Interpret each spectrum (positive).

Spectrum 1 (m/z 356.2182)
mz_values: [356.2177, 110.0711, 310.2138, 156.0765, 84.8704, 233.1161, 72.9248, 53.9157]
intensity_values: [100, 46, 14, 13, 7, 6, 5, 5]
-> Tentative composition C17H30N3O5+. A better scan would help confirm this. Estimated probability 0.77. It comes off at 117 s.
Structure candidates for C17H29N3O5 [M+H]+, most likely first: N(alpha)-acetyl-N(tele)-(1,4-dihydroxynonan-3-yl)-histidine, CCCCCC(O)C(CCO)n1cnc(CC(NC(C)=O)C(=O)O)c1 (0.19) | other (0.81)
Assigned peaks: 356.2177 precursor | 156.0765 C6H10N3O2+ | 110.0711 C5H8N3+

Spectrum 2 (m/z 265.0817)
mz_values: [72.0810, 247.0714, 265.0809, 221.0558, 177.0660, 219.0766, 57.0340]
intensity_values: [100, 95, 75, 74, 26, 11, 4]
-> Tentative composition C12H13N2O5+. Estimated probability 0.64. It comes off at 118 s.
Assigned peaks: 265.0809 precursor | 247.0714 C12H11N2O4+ (loss of H2O) | 221.0558 C10H9N2O4+ (loss of C2H4O) | 219.0766 C11H11N2O3+ (loss of CH2O2) | 177.0660 C9H9N2O2+ (loss of C3H4O3) | 57.0340 C3H5O+

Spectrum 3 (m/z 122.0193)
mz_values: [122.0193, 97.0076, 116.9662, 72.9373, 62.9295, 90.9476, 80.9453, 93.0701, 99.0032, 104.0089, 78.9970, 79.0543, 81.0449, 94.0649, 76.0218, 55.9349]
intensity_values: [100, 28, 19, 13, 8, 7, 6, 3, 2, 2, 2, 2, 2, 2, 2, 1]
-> Unknown. It comes off at 122 s.

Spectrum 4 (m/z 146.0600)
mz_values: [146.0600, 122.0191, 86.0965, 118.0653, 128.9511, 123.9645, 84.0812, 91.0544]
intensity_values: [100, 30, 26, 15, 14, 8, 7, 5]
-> Tentative composition C9H8NO+. A better scan would help confirm this. It comes off at 123 s.

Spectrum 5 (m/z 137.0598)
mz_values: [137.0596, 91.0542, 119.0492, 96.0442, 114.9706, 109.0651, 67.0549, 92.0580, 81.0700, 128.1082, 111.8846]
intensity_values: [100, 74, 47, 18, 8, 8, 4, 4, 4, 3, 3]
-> [M+H]+ of C8H8O2; best candidate, uncertain: Phenylacetic acid, O=C(O)Cc1ccccc1. Estimated probability 0.62. It comes off at 124 s.
Structure candidates for C8H8O2 [M+H]+, most likely first: Phenylacetic acid, O=C(O)Cc1ccccc1 (0.62) | 2'-Hydroxyacetophenone, CC(=O)c1ccccc1O (0.03) | other (0.35)
Assigned peaks: 137.0596 precursor | 119.0492 C8H7O+ (loss of H2O) | 109.0651 C7H9O+ (loss of CO) | 91.0542 C7H7+ (loss of CH2O2) | 81.0700 C6H9+ (loss of C2O2) | 67.0549 C5H7+ (loss of C3H2O2)

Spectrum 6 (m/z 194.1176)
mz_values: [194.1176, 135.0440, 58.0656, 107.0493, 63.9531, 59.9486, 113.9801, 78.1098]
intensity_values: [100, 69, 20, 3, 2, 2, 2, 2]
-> [M]+ of C11H16NO2; best candidate, uncertain: (4-carboxyphenyl)methyl-trimethylazanium, C[N+](C)(C)Cc1ccc(C(=O)O)cc1. Estimated probability 0.58. It comes off at 129 s.
Structure candidates for C11H16NO2 [M]+, most likely first: (4-carboxyphenyl)methyl-trimethylazanium, C[N+](C)(C)Cc1ccc(C(=O)O)cc1 (0.58) | (3-carboxyphenyl)methyl-trimethylazanium, C[N+](C)(C)Cc1cccc(C(=O)O)c1 (0.06) | other (0.36)
Assigned peaks: 194.1176 precursor | 135.0440 C8H7O2+ (loss of C3H9N) | 107.0493 C7H7O+ (loss of C4H9NO) | 58.0656 C3H8N+ (loss of C8H8O2)

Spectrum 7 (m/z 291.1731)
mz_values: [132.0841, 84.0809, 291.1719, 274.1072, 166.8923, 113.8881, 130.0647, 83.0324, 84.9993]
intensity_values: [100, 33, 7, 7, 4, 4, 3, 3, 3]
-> C13H27N2O3S+; most likely C13H26N2O3S as [M+H]+. No structure assigned. A better scan would help confirm this. Estimated probability 0.91. It comes off at 133 s.
Assigned peaks: 291.1719 precursor | 132.0841 C6H14NS+ (loss of C7H13NO3) | 84.0809 C5H10N+

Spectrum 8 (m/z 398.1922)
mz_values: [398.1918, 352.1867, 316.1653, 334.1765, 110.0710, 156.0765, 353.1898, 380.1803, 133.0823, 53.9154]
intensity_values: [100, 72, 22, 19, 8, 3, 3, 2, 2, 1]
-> Tentative composition C18H28N3O7+. Estimated probability 0.64. It comes off at 134 s.
Assigned peaks: 398.1918 precursor | 352.1867 C17H26N3O5+ (loss of CH2O2) | 334.1765 C17H24N3O4+ (loss of CH2O2 + H2O) | 316.1653 C17H22N3O3+ (loss of CH6O4) | 156.0765 C6H10N3O2+ | 110.0710 C5H8N3+

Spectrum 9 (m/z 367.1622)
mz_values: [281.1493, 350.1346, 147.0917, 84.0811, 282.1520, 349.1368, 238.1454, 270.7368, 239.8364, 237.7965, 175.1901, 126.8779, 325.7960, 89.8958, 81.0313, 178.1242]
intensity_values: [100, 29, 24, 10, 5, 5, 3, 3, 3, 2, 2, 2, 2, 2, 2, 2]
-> Ranked ion formulas (unconfirmed): C19H24N2NaO4+, score 0.24. By mass alone: 147.0917 C9H11N2+, 84.0811 C5H10N+. It comes off at 134 s.

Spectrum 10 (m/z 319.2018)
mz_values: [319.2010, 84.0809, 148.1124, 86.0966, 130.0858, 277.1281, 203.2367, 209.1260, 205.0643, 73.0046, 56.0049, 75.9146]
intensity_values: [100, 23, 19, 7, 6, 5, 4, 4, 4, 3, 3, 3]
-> Tentative composition C18H27N2O3+. A better scan would help confirm this. Estimated probability 0.65. It comes off at 135 s.
Assigned peaks: 319.2010 precursor | 148.1124 C10H14N+ (loss of C8H13NO3) | 130.0858 C6H12NO2+ (loss of C12H15NO) | 86.0966 C5H12N+ | 84.0809 C5H10N+

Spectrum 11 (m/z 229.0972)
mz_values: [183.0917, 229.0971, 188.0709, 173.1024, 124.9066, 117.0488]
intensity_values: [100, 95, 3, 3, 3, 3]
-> C13H13N2O2+; most likely C13H12N2O2 as [M+H]+. No structure assigned. Estimated probability 0.71. It comes off at 136 s.
Assigned peaks: 229.0971 precursor | 183.0917 C12H11N2+ (loss of CH2O2)

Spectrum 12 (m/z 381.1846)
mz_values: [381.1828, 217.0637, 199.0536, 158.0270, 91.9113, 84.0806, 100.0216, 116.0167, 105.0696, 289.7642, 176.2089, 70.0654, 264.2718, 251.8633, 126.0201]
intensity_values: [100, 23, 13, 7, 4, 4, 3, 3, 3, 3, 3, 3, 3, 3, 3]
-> By mass alone: 105.0696 C8H9+, 84.0806 C5H10N+, 70.0654 C4H8N+. It comes off at 138 s.

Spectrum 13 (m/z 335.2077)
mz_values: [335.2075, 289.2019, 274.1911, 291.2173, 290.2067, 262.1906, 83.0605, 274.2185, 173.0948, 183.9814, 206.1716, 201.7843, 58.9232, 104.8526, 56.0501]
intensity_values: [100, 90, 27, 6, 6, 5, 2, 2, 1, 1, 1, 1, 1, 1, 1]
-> Ranked ion formulas (unconfirmed): C17H27N4O3+, score 0.87. If right, neutral C17H26N4O3, [M+H]+. Assuming C17H27N4O3+: assigned ions: 291.2173 C16H27N4O+, 289.2019 C16H25N4O+, 274.1911 C16H24N3O+, 262.1906 C15H24N3O+. Neutral losses: CH2O2 to 289.2019. It comes off at 138 s.

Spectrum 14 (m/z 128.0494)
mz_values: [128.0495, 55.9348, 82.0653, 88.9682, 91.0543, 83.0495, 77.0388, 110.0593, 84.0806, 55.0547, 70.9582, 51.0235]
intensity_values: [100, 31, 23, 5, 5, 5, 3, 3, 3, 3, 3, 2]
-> Ion formula C9H6N+; adduct and structure open. This ion alone may not settle the call. It comes off at 139 s.

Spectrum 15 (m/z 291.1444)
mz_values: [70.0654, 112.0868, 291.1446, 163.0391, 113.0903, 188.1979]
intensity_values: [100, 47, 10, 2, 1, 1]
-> Tentative composition C14H19N4O3+. A better scan would help confirm this. Estimated probability 0.70. It comes off at 141 s.
Assigned peaks: 291.1446 precursor | 112.0868 C5H10N3+ (loss of C9H9NO3) | 70.0654 C4H8N+

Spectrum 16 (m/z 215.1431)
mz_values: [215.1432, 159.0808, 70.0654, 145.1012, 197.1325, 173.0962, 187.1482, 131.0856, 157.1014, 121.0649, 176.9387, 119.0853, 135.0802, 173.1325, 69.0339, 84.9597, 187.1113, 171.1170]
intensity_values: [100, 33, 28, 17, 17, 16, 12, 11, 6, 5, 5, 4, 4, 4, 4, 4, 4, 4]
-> Neutral losses: H2O to 197.1325, CO to 187.1482, C3H6 to 173.0962, C4H8 to 159.0808. By mass alone: 173.1325 C13H17+, 171.1170 C13H15+, 157.1014 C12H13+, 145.1012 C11H13+, 135.0802 C9H11O+, 131.0856 C10H11+, 121.0649 C8H9O+, 119.0853 C9H11+, 69.0339 C4H5O+. It comes off at 142 s.

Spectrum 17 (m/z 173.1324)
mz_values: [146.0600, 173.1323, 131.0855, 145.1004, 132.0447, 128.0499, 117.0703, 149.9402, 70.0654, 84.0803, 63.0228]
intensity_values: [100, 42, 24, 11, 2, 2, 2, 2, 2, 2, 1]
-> Tentative composition C13H17+. Some main peaks are unassigned, so the spectrum may be mixed. It comes off at 143 s.

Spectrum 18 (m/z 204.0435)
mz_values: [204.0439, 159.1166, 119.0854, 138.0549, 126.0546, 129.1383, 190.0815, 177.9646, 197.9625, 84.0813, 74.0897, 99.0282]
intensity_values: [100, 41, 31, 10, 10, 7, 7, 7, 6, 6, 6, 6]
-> By mass alone: 138.0549 C7H8NO2+, 126.0546 C6H8NO2+, 84.0813 C5H10N+. It comes off at 144 s.

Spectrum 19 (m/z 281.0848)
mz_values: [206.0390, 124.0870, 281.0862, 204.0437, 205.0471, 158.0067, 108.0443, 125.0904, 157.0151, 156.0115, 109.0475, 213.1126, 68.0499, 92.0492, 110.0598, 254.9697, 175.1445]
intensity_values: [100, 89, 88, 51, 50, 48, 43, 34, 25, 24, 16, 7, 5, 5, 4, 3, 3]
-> By mass alone: 124.0870 C6H10N3+, 68.0499 C4H6N+. It comes off at 144 s.

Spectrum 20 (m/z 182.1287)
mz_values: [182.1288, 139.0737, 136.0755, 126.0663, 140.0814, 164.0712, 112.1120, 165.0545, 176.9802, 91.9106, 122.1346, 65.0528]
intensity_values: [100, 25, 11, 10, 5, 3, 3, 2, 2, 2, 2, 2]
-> C9H16N3O+; most likely C9H15N3O as [M+H]+. No structure assigned. Estimated probability 0.71. It comes off at 145 s.
Assigned peaks: 182.1288 precursor | 140.0814 C6H10N3O+ (loss of C3H6) | 139.0737 C6H9N3O+• | 136.0755 C8H10NO+ (loss of CH6N2) | 126.0663 C5H8N3O+ (loss of C4H8) | 112.1120 C7H14N+ (loss of C2H2N2O)

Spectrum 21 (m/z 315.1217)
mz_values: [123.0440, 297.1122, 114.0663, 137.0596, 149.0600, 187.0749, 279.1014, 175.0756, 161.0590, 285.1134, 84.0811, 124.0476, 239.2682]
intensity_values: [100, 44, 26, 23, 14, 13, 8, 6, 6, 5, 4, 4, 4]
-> Tentative composition C18H19O5+. This ion alone may not settle the call. Estimated probability 0.86. It comes off at 146 s.
Assigned peaks: 297.1122 C18H17O4+ (loss of H2O) | 279.1014 C18H15O3+ (loss of 2 H2O) | 187.0749 C12H11O2+ (loss of C6H8O3) | 175.0756 C11H11O2+ (loss of C7H8O3) | 161.0590 C10H9O2+ (loss of C8H10O3) | 149.0600 C9H9O2+ (loss of C9H10O3) | 137.0596 C8H9O2+ (loss of C10H10O3) | 123.0440 C7H7O2+ (loss of C11H12O3)

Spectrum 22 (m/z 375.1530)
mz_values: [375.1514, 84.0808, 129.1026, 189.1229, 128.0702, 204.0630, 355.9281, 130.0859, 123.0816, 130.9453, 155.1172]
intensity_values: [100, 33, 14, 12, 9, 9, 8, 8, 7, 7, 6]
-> Tentative composition C17H24N2NaO6+. A better scan would help confirm this. Estimated probability 0.73. It comes off at 147 s.
Assigned peaks: 375.1514 precursor | 204.0630 C9H11NNaO3+ (loss of C8H13NO3) | 189.1229 C8H17N2O3+ (loss of C9H7NaO3) | 155.1172 C8H15N2O+ | 130.0859 C6H12NO2+ | 129.1026 C6H13N2O+ | 128.0702 C6H10NO2+ | 84.0808 C5H10N+

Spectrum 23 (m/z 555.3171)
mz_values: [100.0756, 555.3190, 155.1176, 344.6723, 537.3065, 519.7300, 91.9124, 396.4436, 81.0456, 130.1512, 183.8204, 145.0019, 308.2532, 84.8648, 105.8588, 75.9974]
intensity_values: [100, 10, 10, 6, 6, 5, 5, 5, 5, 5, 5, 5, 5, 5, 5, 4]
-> C30H43N4O6+; most likely C30H42N4O6 as [M+H]+. No structure assigned. A better scan would help confirm this. Estimated probability 0.88. It comes off at 148 s.
Assigned peaks: 555.3190 precursor | 537.3065 C30H41N4O5+ (loss of H2O) | 155.1176 C8H15N2O+ | 100.0756 C5H10NO+ | 81.0456 C4H5N2+

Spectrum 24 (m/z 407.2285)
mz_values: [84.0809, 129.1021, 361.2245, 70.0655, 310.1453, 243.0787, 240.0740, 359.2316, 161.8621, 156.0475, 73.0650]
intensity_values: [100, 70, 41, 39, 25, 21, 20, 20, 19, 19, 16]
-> Tentative composition C20H31N4O5+. A better scan would help confirm this. Estimated probability 0.74. It comes off at 150 s.
Assigned peaks: 361.2245 C19H29N4O3+ (loss of CH2O2) | 240.0740 C10H12N2O5+• | 129.1021 C6H13N2O+ | 84.0809 C5H10N+ | 73.0650 C4H9O+ | 70.0655 C4H8N+

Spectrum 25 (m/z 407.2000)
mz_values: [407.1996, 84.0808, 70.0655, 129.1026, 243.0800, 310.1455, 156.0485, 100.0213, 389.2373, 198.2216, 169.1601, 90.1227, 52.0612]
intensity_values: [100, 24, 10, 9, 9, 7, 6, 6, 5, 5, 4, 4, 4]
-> By mass alone: 129.1026 C6H13N2O+, 84.0808 C5H10N+, 70.0655 C4H8N+. It comes off at 151 s.

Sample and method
Sample origin: Mus musculus
Mass spectrometer: Q Exactive
Study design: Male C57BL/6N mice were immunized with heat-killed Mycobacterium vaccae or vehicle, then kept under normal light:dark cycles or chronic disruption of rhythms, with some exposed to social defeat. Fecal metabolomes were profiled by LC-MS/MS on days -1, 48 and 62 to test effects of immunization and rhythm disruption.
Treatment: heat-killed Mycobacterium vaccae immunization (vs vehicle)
Material: feces
Setting: normal light:dark cycle
Strain: C57BL/6N
Latitude and longitude as deposited: 40.10 N, 107.25 W
Social defeat: SD
Method: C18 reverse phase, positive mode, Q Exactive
Time: day 48
Data set: ONR Primary - Stool
MassIVE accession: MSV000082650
